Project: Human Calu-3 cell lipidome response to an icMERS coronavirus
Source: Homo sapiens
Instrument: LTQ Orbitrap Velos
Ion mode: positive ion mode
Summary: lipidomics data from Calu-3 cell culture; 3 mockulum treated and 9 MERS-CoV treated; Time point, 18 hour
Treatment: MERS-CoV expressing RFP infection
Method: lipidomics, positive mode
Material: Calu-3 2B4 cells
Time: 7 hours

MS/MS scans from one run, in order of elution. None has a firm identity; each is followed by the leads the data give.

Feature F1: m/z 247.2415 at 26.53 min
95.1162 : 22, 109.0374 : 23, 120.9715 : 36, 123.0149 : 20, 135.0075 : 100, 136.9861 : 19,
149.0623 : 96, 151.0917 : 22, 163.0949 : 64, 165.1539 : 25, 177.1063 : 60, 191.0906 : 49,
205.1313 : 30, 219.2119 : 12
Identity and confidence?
Ion formula C18H31+; adduct and structure open. This scan alone may not settle the call. Much of the strong signal is not assigned to this ion.

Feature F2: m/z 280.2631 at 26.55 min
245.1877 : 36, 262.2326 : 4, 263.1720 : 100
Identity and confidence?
Ion formula C18H34NO+; adduct and structure open. This scan alone may not settle the call. Much of the strong signal is not assigned to this ion.

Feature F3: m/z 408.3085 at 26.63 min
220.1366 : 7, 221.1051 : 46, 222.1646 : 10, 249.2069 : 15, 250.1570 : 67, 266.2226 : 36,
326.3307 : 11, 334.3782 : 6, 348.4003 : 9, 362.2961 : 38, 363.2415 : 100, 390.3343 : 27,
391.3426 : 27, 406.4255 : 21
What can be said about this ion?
Ranked ion formulas (unconfirmed): C24H42NO4+, score 0.20. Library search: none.
